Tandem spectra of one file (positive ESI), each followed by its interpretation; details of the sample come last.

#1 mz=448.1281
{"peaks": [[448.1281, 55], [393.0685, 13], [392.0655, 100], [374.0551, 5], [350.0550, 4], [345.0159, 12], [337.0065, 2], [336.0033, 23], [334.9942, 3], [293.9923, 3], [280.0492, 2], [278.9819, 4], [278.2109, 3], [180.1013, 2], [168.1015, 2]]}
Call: Likely metal adduct ion. Eluted at 416 s.

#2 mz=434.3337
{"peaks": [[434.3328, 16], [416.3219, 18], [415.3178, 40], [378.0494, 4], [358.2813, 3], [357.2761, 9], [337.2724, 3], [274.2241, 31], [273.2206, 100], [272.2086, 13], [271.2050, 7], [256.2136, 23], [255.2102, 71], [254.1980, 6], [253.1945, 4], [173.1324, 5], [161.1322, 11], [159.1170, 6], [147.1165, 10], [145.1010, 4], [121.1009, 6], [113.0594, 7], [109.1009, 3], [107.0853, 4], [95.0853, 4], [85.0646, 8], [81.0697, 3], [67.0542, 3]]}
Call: Fragments with one fitting formula: 173.1324 C13H17+, 161.1322 C12H17+, 147.1165 C11H15+, 121.1009 C9H13+, 113.0594 C6H9O2+, 85.0646 C5H9O+. Eluted at 402 s.

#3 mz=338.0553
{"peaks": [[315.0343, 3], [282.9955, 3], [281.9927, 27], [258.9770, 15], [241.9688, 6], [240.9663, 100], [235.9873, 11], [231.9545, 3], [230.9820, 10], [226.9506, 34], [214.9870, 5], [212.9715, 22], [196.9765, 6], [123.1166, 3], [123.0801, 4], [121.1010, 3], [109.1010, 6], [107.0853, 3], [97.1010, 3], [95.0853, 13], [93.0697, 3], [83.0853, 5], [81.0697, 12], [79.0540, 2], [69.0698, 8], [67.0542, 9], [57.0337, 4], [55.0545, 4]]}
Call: Likely inorganic or metal-containing ion. Eluted at 410 s.

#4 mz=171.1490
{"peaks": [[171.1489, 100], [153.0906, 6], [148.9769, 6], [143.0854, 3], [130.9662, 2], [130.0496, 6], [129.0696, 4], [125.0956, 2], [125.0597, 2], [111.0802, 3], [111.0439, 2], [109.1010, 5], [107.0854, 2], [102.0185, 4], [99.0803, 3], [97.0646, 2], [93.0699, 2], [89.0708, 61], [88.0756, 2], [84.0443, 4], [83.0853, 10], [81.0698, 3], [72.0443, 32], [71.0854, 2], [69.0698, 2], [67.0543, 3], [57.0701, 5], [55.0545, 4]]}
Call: Tentatively 3-Cyclohexyl-1,1-dimethylurea, CN(C)C(=O)NC1CCCCC1 (C9H18N2O, [M+H]+). Eluted at 407 s.
Structure candidates for C9H18N2O [M+H]+, most likely first: 3-Cyclohexyl-1,1-dimethylurea, CN(C)C(=O)NC1CCCCC1 (0.61); not listed (0.39)
Peak assignments: m/z 171.1489 C9H19N2O+ precursor; m/z 125.0956 C8H13O+ (CH6N2 lost); m/z 111.0802 C7H11O+ (C2H8N2 lost); m/z 109.1010 C8H13+ (CH6N2O lost); m/z 99.0803 C6H11O+ (C3H8N2 lost); m/z 89.0708 C3H9N2O+ (C6H10 lost); m/z 84.0443 C4H6NO+ (C5H13N lost); m/z 83.0853 C6H11+ (C3H8N2O lost); m/z 81.0698 C6H9+ (C3H10N2O lost); m/z 72.0443 C3H6NO+ (C6H13N lost); m/z 69.0698 C5H9+; m/z 67.0543 C5H7+; m/z 57.0701 C4H9+; m/z 55.0545 C4H7+

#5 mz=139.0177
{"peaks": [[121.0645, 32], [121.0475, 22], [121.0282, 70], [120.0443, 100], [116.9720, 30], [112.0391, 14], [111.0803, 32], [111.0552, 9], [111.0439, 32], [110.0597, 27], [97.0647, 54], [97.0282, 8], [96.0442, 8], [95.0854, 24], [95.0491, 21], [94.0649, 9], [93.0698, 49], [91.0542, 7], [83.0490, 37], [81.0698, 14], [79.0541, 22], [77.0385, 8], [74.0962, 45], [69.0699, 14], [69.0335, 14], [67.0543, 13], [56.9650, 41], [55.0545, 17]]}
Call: Reads as calcium adduct ion (CaC4H7N2O+). A better scan would help confirm this. Eluted at 401 s.

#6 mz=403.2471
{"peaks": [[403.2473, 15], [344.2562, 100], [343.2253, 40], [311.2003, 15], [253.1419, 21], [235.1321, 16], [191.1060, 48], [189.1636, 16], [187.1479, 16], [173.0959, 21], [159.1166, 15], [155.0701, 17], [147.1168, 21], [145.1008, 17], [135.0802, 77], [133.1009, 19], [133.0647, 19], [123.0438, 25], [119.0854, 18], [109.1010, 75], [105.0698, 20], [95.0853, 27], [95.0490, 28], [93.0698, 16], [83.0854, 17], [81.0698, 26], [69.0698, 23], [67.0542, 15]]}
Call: Likely formula C24H34O5 ([M+H]+, ion C24H35O5+). Eluted at 403 s.
Peak assignments: m/z 403.2473 C24H35O5+ precursor; m/z 343.2253 C22H31O3+ (C2H4O2 lost); m/z 311.2003 C21H27O2+ (C3H8O3 lost); m/z 253.1419 C14H21O4+; m/z 235.1321 C14H19O3+; m/z 191.1060 C12H15O2+; m/z 189.1636 C14H21+; m/z 187.1479 C14H19+; m/z 173.0959 C12H13O+; m/z 159.1166 C12H15+; m/z 155.0701 C8H11O3+; m/z 147.1168 C11H15+; m/z 145.1008 C11H13+; m/z 135.0802 C9H11O+; m/z 133.1009 C10H13+; m/z 133.0647 C9H9O+; m/z 123.0438 C7H7O2+; m/z 119.0854 C9H11+; m/z 109.1010 C8H13+; m/z 105.0698 C8H9+; m/z 95.0853 C7H11+; m/z 95.0490 C6H7O+; m/z 93.0698 C7H9+; m/z 83.0854 C6H11+; m/z 81.0698 C6H9+; m/z 69.0698 C5H9+; m/z 67.0542 C5H7+

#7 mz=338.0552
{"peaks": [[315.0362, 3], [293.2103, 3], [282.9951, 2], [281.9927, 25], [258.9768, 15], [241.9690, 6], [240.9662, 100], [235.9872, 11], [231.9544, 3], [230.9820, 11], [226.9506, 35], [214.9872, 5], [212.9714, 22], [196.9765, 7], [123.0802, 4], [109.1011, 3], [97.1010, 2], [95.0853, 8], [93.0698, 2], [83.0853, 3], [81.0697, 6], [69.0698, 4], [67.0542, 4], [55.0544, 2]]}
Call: Likely inorganic or metal-containing ion. Eluted at 400 s.

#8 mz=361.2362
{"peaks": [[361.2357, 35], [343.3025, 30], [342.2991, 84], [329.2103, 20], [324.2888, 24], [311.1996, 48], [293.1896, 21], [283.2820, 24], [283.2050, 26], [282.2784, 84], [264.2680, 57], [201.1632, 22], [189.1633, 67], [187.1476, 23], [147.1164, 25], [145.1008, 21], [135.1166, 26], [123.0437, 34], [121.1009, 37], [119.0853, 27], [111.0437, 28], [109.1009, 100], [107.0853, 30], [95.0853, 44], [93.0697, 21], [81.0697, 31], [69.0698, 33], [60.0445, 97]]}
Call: Likely formula C22H32O4 ([M+H]+, ion C22H33O4+). Eluted at 393 s.
Structure candidates for C22H32O4 [M+H]+, most likely first: Guignardone Y, COC1CC(O)C2=C(CC3C(C(C)=CCC=C(C)C)CCC3(C)O2)C1=O (0.18); not listed (0.82)
Peak assignments: m/z 361.2357 C22H33O4+ precursor; m/z 329.2103 C21H29O3+ (CH4O lost); m/z 311.1996 C21H27O2+ (CH6O2 lost); m/z 293.1896 C21H25O+ (CH8O3 lost); m/z 283.2050 C20H27O+ (C2H6O3 lost); m/z 201.1632 C15H21+; m/z 189.1633 C14H21+; m/z 187.1476 C14H19+; m/z 147.1164 C11H15+; m/z 145.1008 C11H13+; m/z 135.1166 C10H15+; m/z 123.0437 C7H7O2+; m/z 121.1009 C9H13+; m/z 119.0853 C9H11+; m/z 111.0437 C6H7O2+; m/z 109.1009 C8H13+; m/z 107.0853 C8H11+; m/z 95.0853 C7H11+; m/z 93.0697 C7H9+; m/z 81.0697 C6H9+; m/z 69.0698 C5H9+

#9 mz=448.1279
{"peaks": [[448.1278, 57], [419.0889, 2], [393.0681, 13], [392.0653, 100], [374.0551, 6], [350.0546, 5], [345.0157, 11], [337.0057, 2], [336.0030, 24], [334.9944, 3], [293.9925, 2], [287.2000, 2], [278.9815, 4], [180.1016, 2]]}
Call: Likely metal adduct ion. Eluted at 394 s.

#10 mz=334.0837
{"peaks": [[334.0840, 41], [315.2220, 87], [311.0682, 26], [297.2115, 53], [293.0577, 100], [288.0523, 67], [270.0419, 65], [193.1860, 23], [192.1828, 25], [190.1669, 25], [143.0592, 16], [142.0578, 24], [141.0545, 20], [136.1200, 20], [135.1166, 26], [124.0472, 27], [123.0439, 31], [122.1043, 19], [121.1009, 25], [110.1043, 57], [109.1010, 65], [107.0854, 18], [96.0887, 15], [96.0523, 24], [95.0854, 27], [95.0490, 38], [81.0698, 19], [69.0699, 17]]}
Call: Fragments with one fitting formula: 141.0545 C7H9O3+, 123.0439 C7H7O2+, 121.1009 C9H13+, 109.1010 C8H13+, 107.0854 C8H11+, 95.0854 C7H11+, 95.0490 C6H7O+, 81.0698 C6H9+, 69.0699 C5H9+. Eluted at 421 s.

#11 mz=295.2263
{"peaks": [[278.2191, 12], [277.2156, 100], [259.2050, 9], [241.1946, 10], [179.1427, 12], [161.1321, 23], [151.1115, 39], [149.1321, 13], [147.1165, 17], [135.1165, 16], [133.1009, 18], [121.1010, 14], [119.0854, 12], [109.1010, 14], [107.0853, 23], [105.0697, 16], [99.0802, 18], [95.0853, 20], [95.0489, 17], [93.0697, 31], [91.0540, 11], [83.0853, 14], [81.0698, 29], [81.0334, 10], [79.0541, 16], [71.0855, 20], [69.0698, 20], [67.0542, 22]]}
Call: A weak lead: FA 18:3;O, C18H30O3, [M+H]+. Eluted at 418 s.
Peak assignments: m/z 277.2156 C18H29O2+ (H2O lost); m/z 259.2050 C18H27O+ (2 H2O lost); m/z 241.1946 C18H25+ (3 H2O lost); m/z 179.1427 C12H19O+; m/z 161.1321 C12H17+; m/z 151.1115 C10H15O+; m/z 149.1321 C11H17+; m/z 147.1165 C11H15+; m/z 135.1165 C10H15+; m/z 133.1009 C10H13+; m/z 121.1010 C9H13+; m/z 119.0854 C9H11+; m/z 109.1010 C8H13+; m/z 107.0853 C8H11+; m/z 105.0697 C8H9+; m/z 99.0802 C6H11O+; m/z 95.0853 C7H11+; m/z 95.0489 C6H7O+; m/z 93.0697 C7H9+; m/z 91.0540 C7H7+; m/z 83.0853 C6H11+; m/z 81.0698 C6H9+; m/z 81.0334 C5H5O+; m/z 79.0541 C6H7+; m/z 71.0855 C5H11+; m/z 69.0698 C5H9+; m/z 67.0542 C5H7+

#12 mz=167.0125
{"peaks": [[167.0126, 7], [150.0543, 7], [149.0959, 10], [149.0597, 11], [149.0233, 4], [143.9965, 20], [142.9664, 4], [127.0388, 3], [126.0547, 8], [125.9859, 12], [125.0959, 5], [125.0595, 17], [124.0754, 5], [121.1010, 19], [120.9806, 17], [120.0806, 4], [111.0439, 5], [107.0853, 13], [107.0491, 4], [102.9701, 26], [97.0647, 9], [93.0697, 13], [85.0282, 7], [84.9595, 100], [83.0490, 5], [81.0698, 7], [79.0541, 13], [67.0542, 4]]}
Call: Likely inorganic or metal-containing ion. A better scan would help confirm this. Eluted at 397 s.

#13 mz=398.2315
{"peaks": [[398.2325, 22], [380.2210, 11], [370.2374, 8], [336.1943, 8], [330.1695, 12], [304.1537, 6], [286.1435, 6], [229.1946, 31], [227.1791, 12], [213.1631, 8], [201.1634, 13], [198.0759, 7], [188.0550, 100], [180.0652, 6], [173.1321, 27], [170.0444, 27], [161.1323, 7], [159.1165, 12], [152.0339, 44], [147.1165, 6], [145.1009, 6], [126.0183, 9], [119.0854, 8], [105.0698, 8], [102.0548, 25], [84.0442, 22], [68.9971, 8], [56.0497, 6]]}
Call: Likely formula C24H31NO4 ([M+H]+, ion C24H32NO4+). Eluted at 391 s.
Structure candidates for C24H31NO4 [M+H]+, most likely first: Altercrasin E, CC=CC1C=C2C=CC3CC(C)CCC3C2(C)C(=O)C12C(=O)NC(C(C)O)C2=O (0.15); CC=CC=CC1C=CC2CC(C)C=CC2C1(C)C(O)=C1C(=O)NC(C(C)O)C1=O (in silico) (0.10); not listed (0.75)
Peak assignments: m/z 398.2325 C24H32NO4+ precursor; m/z 380.2210 C24H30NO3+ (H2O lost); m/z 370.2374 C23H32NO3+ (CO lost); m/z 336.1943 C22H26NO2+ (C2H6O2 lost); m/z 330.1695 C19H24NO4+ (C5H8 lost); m/z 304.1537 C17H22NO4+ (C7H10 lost); m/z 286.1435 C17H20NO3+; m/z 229.1946 C17H25+; m/z 227.1791 C17H23+; m/z 213.1631 C16H21+; m/z 201.1634 C15H21+; m/z 198.0759 C9H12NO4+; m/z 180.0652 C9H10NO3+; m/z 173.1321 C13H17+; m/z 170.0444 C7H8NO4+; m/z 161.1323 C12H17+; m/z 159.1165 C12H15+; m/z 152.0339 C7H6NO3+; m/z 147.1165 C11H15+; m/z 145.1009 C11H13+; m/z 126.0183 C5H4NO3+; m/z 119.0854 C9H11+; m/z 105.0698 C8H9+; m/z 102.0548 C4H8NO2+; m/z 84.0442 C4H6NO+; m/z 68.9971 C3HO2+; m/z 56.0497 C3H6N+

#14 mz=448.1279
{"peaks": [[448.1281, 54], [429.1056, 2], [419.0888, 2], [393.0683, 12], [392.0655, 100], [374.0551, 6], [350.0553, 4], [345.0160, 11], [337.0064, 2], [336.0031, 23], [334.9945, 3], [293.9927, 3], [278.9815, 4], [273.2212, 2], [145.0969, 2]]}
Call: Likely metal adduct ion. Eluted at 405 s.

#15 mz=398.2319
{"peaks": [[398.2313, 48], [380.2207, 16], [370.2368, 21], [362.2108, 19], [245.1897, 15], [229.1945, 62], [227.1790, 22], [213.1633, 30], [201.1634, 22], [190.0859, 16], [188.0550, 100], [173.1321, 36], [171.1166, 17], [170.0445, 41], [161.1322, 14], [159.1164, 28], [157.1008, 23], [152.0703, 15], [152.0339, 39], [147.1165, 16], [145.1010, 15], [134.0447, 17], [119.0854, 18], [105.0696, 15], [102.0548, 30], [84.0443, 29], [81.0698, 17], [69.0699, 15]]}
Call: Likely formula C24H31NO4 ([M+H]+, ion C24H32NO4+). Eluted at 413 s.
Structure candidates for C24H31NO4 [M+H]+, most likely first: Altercrasin E, CC=CC1C=C2C=CC3CC(C)CCC3C2(C)C(=O)C12C(=O)NC(C(C)O)C2=O (0.15); CC=CC=CC1C=CC2CC(C)C=CC2C1(C)C(O)=C1C(=O)NC(C(C)O)C1=O (in silico) (0.10); not listed (0.75)
Peak assignments: m/z 398.2313 C24H32NO4+ precursor; m/z 380.2207 C24H30NO3+ (H2O lost); m/z 370.2368 C23H32NO3+ (CO lost); m/z 362.2108 C24H28NO2+ (2 H2O lost); m/z 245.1897 C17H25O+; m/z 229.1945 C17H25+; m/z 227.1790 C17H23+; m/z 213.1633 C16H21+; m/z 201.1634 C15H21+; m/z 190.0859 C11H12NO2+; m/z 173.1321 C13H17+; m/z 171.1166 C13H15+; m/z 170.0445 C7H8NO4+; m/z 161.1322 C12H17+; m/z 159.1164 C12H15+; m/z 157.1008 C12H13+; m/z 152.0703 C8H10NO2+; m/z 152.0339 C7H6NO3+; m/z 147.1165 C11H15+; m/z 145.1010 C11H13+; m/z 134.0447 C4H8NO4+; m/z 119.0854 C9H11+; m/z 105.0696 C8H9+; m/z 102.0548 C4H8NO2+; m/z 84.0443 C4H6NO+; m/z 81.0698 C6H9+; m/z 69.0699 C5H9+

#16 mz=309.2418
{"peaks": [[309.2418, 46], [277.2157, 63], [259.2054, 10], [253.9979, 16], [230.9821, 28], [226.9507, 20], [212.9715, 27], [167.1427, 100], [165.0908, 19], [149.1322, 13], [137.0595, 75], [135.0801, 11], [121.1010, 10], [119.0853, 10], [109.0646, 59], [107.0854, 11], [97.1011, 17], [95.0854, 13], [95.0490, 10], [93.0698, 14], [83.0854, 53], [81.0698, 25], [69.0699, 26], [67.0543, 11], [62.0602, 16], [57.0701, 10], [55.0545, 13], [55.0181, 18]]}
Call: Likely formula C19H32O3 ([M+H]+, ion C19H33O3+). Eluted at 409 s.
Peak assignments: m/z 309.2418 C19H33O3+ precursor; m/z 277.2157 C18H29O2+ (CH4O lost); m/z 259.2054 C18H27O+ (CH6O2 lost); m/z 167.1427 C11H19O+; m/z 165.0908 C10H13O2+; m/z 149.1322 C11H17+; m/z 137.0595 C8H9O2+; m/z 135.0801 C9H11O+; m/z 121.1010 C9H13+; m/z 119.0853 C9H11+; m/z 109.0646 C7H9O+; m/z 107.0854 C8H11+; m/z 97.1011 C7H13+; m/z 95.0854 C7H11+; m/z 95.0490 C6H7O+; m/z 93.0698 C7H9+; m/z 83.0854 C6H11+; m/z 81.0698 C6H9+; m/z 69.0699 C5H9+; m/z 67.0543 C5H7+; m/z 57.0701 C4H9+; m/z 55.0545 C4H7+; m/z 55.0181 C3H3O+

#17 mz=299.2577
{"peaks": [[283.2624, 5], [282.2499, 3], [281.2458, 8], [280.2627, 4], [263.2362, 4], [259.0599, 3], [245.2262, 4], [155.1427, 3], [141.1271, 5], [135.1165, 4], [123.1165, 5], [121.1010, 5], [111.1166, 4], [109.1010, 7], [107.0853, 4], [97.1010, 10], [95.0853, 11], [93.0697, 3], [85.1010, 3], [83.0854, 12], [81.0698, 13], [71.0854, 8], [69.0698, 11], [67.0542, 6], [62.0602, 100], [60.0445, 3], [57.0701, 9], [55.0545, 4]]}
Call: Likely formula C18H34O3 ([M+H]+, ion C18H35O3+). Much of the strong signal is not assigned to this ion. Eluted at 413 s.

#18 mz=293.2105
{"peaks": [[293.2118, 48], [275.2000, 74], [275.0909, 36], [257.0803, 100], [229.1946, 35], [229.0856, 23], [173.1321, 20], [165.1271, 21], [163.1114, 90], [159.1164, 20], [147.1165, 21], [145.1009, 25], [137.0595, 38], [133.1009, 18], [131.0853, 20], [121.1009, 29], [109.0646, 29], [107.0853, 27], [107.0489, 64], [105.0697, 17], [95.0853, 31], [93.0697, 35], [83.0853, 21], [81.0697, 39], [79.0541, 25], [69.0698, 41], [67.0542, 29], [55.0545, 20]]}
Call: Likely formula C18H28O3 ([M+H]+, ion C18H29O3+). Class: Fatty Acyls. Eluted at 397 s.
Structure candidates for C18H28O3 [M+H]+, most likely first: 10-OPDA, CCC=CCC1C=CC(=O)C1CCCCCCCC(=O)O (0.07); 8-[5-[(E)-hex-1-enyl]furan-2-yl]octanoic acid, CCCCC=Cc1ccc(CCCCCCCC(=O)O)o1 (0.05); FA 18:4+1O, CCC=CCC1C(=O)C=CC1CCCCCCCC(=O)O (0.04); not listed (0.84)
Peak assignments: m/z 293.2118 C18H29O3+ precursor; m/z 275.2000 C18H27O2+ (H2O lost); m/z 229.1946 C17H25+ (CH2O2 + H2O lost); m/z 173.1321 C13H17+; m/z 165.1271 C11H17O+; m/z 163.1114 C11H15O+; m/z 159.1164 C12H15+; m/z 147.1165 C11H15+; m/z 145.1009 C11H13+; m/z 137.0595 C8H9O2+; m/z 133.1009 C10H13+; m/z 131.0853 C10H11+; m/z 121.1009 C9H13+; m/z 109.0646 C7H9O+; m/z 107.0853 C8H11+; m/z 107.0489 C7H7O+; m/z 105.0697 C8H9+; m/z 95.0853 C7H11+; m/z 93.0697 C7H9+; m/z 83.0853 C6H11+; m/z 81.0697 C6H9+; m/z 79.0541 C6H7+; m/z 69.0698 C5H9+; m/z 67.0542 C5H7+; m/z 55.0545 C4H7+

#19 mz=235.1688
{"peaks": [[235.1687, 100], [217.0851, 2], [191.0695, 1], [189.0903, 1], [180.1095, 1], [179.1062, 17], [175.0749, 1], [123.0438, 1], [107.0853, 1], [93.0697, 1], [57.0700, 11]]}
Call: Likely 3,5-Ditert-butyl-4-hydroxybenzaldehyde, CC(C)(C)c1cc(C=O)cc(C(C)(C)C)c1O (C15H22O2, [M+H]+). Eluted at 399 s.
Structure candidates for C15H22O2 [M+H]+, most likely first: 3,5-Ditert-butyl-4-hydroxybenzaldehyde, CC(C)(C)c1cc(C=O)cc(C(C)(C)C)c1O (0.87); 3,5-Di-tert-butylsalicylaldehyde, CC(C)(C)c1cc(C=O)c(O)c(C(C)(C)C)c1 (0.06); not listed (0.07)
Peak assignments: m/z 235.1687 C15H23O2+ precursor; m/z 179.1062 C11H15O2+ (*c1cc(C=O)cc(C(C)(C)C)c1O); m/z 123.0438 C7H7O2+; m/z 57.0700 C4H9+ (*C(C)(C)C)

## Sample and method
Species: Alternaria
MS platform: Q Exactive
Extract: ethyl acetate
Method: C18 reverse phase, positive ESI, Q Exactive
Time: 3 weeks
Material: fungal culture extract
Dataset: Chemical and Genetic Fungal Diversity
